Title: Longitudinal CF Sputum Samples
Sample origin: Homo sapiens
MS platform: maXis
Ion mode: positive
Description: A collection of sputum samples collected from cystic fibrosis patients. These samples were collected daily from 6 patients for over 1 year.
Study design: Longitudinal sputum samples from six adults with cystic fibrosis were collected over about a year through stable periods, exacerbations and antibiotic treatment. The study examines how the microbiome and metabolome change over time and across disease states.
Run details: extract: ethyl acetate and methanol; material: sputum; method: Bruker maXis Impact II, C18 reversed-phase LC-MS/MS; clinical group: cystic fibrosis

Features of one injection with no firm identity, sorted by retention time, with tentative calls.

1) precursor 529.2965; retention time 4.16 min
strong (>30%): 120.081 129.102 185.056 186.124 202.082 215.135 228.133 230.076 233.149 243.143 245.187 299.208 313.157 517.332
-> Low-mass fragments fit 129.102 C6H13N2O+, 120.081 C8H10N+. Possible markers: 120.081 (phenylalanine immonium). No formula scored well. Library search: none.

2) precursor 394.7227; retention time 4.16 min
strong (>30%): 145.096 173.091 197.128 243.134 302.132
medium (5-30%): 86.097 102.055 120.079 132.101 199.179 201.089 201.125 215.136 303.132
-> Low-mass fragments fit 173.091 C7H13N2O3+, 145.096 C6H13N2O2+, 102.055 C4H8NO2+. No formula scored well. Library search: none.

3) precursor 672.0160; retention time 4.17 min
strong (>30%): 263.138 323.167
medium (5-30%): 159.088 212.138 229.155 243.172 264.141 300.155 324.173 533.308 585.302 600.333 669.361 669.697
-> No formula scored well. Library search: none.

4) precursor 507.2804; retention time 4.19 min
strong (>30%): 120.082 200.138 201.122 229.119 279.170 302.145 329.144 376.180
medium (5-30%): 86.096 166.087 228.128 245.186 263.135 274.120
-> Best ion formula, uncertain: C25H39N4O7+.
Peaks:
86.096 = C5H12N+
200.138 = C9H18N3O2+
201.122 = C9H17N2O3+
229.119 = C10H17N2O4+
245.186 = C12H25N2O3+
263.135 = C9H19N4O5+
279.170 = C15H23N2O3+
302.145 = C13H22N2O6+•
329.144 = C13H21N4O6+
Possible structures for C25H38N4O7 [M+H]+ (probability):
CC(C)CC(NC(=O)C(NC(=O)C(N)CCC(=O)O)C(C)C)C(=O)NC(Cc1ccccc1)C(=O)O, p=0.10
not listed, p=0.90

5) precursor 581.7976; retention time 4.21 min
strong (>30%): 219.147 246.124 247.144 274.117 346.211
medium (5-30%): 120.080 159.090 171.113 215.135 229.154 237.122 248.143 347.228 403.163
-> Low-mass fragments fit 159.090 C10H11N2+, 120.080 C8H10N+. Possible markers: 159.090 (tryptophan immonium), 120.080 (phenylalanine immonium). No formula scored well. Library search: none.

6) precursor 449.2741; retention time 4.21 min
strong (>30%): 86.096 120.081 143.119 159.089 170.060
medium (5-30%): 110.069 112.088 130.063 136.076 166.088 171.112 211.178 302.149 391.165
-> Best ion formula, uncertain: C23H37N4O5+.
Peaks:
86.096 = C5H12N+
120.081 = C8H10N+
136.076 = C8H10NO+
170.060 = C11H8NO+
171.112 = C8H15N2O2+
302.149 = C16H20N3O3+

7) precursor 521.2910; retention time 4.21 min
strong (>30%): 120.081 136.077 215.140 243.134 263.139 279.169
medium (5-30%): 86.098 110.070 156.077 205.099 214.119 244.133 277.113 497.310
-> Low-mass fragments fit 120.081 C8H10N+. Possible markers: 120.081 (phenylalanine immonium). No formula scored well. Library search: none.

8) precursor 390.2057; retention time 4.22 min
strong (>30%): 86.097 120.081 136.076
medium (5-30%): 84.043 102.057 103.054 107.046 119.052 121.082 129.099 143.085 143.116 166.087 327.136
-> Low-mass fragments fit 166.087 C9H12NO2+, 143.085 C11H11+, 136.076 C8H10NO+, 120.081 C8H10N+, 103.054 C8H7+, 86.097 C5H12N+, 84.043 C4H6NO+. Possible markers: 136.076 (tyrosine immonium), 120.081 (phenylalanine immonium), 86.097 (leucine or isoleucine immonium). No formula scored well. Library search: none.

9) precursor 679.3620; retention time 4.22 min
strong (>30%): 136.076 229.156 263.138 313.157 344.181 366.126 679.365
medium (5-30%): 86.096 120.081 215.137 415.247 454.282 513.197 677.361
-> Low-mass fragments fit 120.081 C8H10N+, 86.096 C5H12N+. Possible markers: 120.081 (phenylalanine immonium), 86.096 (leucine or isoleucine immonium). No formula scored well. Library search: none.

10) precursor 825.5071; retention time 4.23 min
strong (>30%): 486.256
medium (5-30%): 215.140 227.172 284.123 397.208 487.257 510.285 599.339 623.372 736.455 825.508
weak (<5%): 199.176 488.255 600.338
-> Best ion formula, uncertain: C39H69N8O11+.
Peaks:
215.140 = C10H19N2O3+
227.172 = C8H19N8+
510.285 = C19H40N7O9+
600.338 = C30H50NO11+
736.455 = C36H62N7O9+
825.508 = precursor

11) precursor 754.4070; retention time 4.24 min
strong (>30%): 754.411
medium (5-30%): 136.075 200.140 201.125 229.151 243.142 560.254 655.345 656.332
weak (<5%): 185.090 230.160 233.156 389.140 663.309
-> Likely formula C36H57N7O9 ([M+Na]+, ion C36H57N7NaO9+). This ion alone may not settle the call.
Peaks:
136.075 = C8H10NO+
185.090 = C6H11N5O2+•
200.140 = C12H19NNa+
201.125 = C12H18NaO+
229.151 = C9H22N2NaO3+
230.160 = C9H20N5O2+
243.142 = C8H20N4NaO3+
560.254 = C26H39N3NaO9+
655.345 = C33H47N6O8+
656.332 = C30H47N7NaO8+
754.411 = precursor

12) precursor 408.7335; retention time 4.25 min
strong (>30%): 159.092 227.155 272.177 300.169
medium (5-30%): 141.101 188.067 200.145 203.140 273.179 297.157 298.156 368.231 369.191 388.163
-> No formula scored well. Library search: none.

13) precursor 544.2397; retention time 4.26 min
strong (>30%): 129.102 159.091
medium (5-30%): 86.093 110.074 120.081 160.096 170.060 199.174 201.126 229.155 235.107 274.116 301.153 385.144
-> Likely formula C26H33N5O8 ([M+H]+, ion C26H34N5O8+). This scan alone may not settle the call.
Peaks:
120.081 = C8H10N+
129.102 = C6H13N2O+
159.091 = C10H11N2+
170.060 = C11H8NO+
201.126 = C12H15N3+•
229.155 = C11H21N2O3+
235.107 = C12H15N2O3+
274.116 = C11H18N2O6+•
301.153 = C17H21N2O3+

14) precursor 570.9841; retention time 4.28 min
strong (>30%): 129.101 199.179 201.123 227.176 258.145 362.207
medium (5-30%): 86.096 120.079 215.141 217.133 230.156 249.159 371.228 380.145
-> Low-mass fragments fit 86.096 C5H12N+. Possible markers: 86.096 (leucine or isoleucine immonium). No formula scored well. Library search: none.

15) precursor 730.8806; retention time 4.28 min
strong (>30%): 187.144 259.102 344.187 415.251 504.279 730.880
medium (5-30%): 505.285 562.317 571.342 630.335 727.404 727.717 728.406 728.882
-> No formula scored well. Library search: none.

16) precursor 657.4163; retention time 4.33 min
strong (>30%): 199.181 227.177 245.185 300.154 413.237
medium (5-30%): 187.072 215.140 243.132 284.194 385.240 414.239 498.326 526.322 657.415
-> Likely formula C31H56N6O9 ([M+H]+, ion C31H57N6O9+).
Peaks:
199.181 = C11H23N2O+
215.140 = C13H17N3+•
243.132 = C11H19N2O4+
245.185 = C12H25N2O3+
284.194 = C12H24N6O2+•
300.154 = C13H22N3O5+
385.240 = C13H33N6O7+
498.326 = C24H44N5O6+
526.322 = C25H44N5O7+
657.415 = precursor

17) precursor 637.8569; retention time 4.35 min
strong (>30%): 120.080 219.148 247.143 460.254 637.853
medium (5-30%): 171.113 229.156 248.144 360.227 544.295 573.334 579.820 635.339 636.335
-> Low-mass fragments fit 120.080 C8H10N+. Possible markers: 120.080 (phenylalanine immonium). No formula scored well. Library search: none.

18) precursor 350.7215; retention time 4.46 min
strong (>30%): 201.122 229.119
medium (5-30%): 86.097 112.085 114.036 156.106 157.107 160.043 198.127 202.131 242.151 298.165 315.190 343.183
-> No formula scored well. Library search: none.

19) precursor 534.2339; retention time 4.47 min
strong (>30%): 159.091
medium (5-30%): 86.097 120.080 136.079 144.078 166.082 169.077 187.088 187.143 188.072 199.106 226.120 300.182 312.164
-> Best ion formula, uncertain: C28H32N5O6+.
Peaks:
120.080 = C8H10N+
159.091 = C10H11N2+
166.082 = C4H12N3O4+
187.143 = C9H19N2O2+

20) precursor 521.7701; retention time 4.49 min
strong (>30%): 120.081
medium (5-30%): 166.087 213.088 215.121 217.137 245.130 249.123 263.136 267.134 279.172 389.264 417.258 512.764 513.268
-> Low-mass fragments fit 120.081 C8H10N+. Possible markers: 120.081 (phenylalanine immonium). No formula scored well. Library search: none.

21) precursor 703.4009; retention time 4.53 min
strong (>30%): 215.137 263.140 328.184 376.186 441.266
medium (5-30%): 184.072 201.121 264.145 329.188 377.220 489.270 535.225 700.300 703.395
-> Best ion formula, uncertain: C35H55N6O9+.
Peaks:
215.137 = C10H19N2O3+
263.140 = C14H19N2O3+
376.186 = C19H26N3O5+
377.220 = C24H29N2O2+
441.266 = C16H37N6O8+
489.270 = C25H37N4O6+
535.225 = C24H33N5O9+•
703.395 = precursor

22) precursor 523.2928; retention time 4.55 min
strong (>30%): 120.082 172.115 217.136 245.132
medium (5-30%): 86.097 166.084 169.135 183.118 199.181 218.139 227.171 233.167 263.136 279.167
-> Likely formula C26H42N4O5S ([M+H]+, ion C26H43N4O5S+).
Peaks:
172.115 = C9H18NS+
199.181 = C11H23N2O+
217.136 = C10H21N2OS+
233.167 = C11H25N2OS+
Possible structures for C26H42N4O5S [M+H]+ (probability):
CNC(=O)C(Cc1ccccc1)NC(=O)C(CC(C)C)NC(=O)C(CCSC)NC(=O)OC(C)(C)C, p=0.06
CCC(C)C(NC(=O)C(N)CCSC)C(=O)NC(Cc1ccccc1)C(=O)NC(CC(C)C)C(=O)O (in silico), p=0.04
CCC(C)C(NC(=O)C(CC(C)C)NC(=O)C(N)CCSC)C(=O)NC(Cc1ccccc1)C(=O)O (in silico), p=0.03
not listed, p=0.87

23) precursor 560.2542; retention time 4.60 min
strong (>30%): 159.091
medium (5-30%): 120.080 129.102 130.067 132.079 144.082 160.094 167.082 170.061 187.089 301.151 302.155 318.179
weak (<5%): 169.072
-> Best ion formula, uncertain: C27H38N5O6S+. This scan alone may not settle the call.
Peaks:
120.080 = C8H10N+
129.102 = C6H13N2O+
132.079 = C9H10N+
159.091 = C10H11N2+
167.082 = C8H11N2O2+
169.072 = C6H9N4O2+
187.089 = C8H15N2OS+
318.179 = C17H24N3O3+

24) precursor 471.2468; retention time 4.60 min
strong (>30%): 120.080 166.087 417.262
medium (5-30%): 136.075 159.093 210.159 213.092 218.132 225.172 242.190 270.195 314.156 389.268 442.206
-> Low-mass fragments fit 166.087 C9H12NO2+, 120.080 C8H10N+. Possible markers: 120.080 (phenylalanine immonium). No formula scored well. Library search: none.

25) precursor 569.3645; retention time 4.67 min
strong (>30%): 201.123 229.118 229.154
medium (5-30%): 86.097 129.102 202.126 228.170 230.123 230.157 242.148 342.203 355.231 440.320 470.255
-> Likely formula C27H48N6O7 ([M+H]+, ion C27H49N6O7+). This scan alone may not settle the call.
Peaks:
129.102 = C6H13N2O+
201.123 = C9H17N2O3+
228.170 = C11H22N3O2+
229.154 = C11H21N2O3+
440.320 = C22H42N5O4+

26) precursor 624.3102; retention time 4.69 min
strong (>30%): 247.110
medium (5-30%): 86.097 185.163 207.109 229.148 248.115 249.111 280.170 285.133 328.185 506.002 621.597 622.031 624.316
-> Low-mass fragments fit 86.097 C5H12N+. No formula scored well. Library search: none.

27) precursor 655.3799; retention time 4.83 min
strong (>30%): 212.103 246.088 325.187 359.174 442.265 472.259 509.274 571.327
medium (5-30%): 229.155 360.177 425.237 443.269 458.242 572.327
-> No formula scored well. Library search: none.

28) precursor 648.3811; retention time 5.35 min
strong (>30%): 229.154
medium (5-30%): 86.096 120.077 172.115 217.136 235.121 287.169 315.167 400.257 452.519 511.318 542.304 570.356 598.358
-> Low-mass fragments fit 86.096 C5H12N+. No formula scored well. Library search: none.

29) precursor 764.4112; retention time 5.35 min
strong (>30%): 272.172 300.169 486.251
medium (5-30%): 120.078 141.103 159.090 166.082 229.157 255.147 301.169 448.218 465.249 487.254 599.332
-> Likely formula C43H53N7O6 ([M+H]+, ion C43H54N7O6+). Class: Polypeptides.
Peaks:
229.157 = C16H21O+
272.172 = C11H22N5O3+
300.169 = C17H22N3O2+
448.218 = C21H30N5O6+
465.249 = C26H33N4O4+
